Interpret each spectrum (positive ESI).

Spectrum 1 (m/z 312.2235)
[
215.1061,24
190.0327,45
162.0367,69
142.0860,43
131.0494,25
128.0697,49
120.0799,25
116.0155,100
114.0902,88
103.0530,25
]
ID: Not annotated. Retention time: 4.9 min.

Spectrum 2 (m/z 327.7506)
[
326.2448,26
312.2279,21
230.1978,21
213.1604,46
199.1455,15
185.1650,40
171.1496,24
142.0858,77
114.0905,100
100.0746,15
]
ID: No annotation. Retention time: 4.8 min.

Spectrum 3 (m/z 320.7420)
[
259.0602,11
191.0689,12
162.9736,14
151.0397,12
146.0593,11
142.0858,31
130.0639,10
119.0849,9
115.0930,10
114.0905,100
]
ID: No annotation. Retention time: 4.9 min.

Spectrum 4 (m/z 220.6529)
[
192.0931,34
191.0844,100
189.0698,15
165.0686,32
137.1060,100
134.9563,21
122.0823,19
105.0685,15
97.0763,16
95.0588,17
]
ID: No confident match or formula. Retention time: 4.8 min.

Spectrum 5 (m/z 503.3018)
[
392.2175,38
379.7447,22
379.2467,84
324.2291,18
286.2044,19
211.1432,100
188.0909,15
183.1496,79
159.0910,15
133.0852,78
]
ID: Ion formula C22H47O12+; adduct and structure open. This scan alone may not settle the call. Some main peaks are unassigned, so the spectrum may be mixed. Retention time: 4.8 min.

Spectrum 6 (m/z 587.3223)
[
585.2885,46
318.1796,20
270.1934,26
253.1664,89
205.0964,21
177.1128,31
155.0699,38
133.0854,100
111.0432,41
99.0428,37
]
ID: Tentative composition C26H51O14+. Confidence 0.63. Retention time: 4.9 min.
Annotated peaks: 99.0428: C5H7O2+; 111.0432: C6H7O2+; 133.0854: C6H13O3+; 155.0699: C8H11O3+; 177.1128: C8H17O4+

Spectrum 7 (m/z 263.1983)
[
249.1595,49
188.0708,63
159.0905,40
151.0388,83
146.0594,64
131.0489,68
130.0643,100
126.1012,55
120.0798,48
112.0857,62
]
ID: Not annotated. Retention time: 4.7 min.

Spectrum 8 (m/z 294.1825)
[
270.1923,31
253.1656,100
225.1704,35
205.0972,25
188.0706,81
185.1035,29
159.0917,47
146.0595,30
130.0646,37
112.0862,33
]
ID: No annotation. Retention time: 4.9 min.

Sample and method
Source: Photorhabdus or Xenorhabdus
Mass spectrometer: impact
Preparation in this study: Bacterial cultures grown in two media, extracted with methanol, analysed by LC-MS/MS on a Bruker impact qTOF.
Method: Bruker impact qTOF LC-MS/MS
Extract: methanol
Material: bacterial culture extract
Title: PhotoXeno Thai screen
Accession: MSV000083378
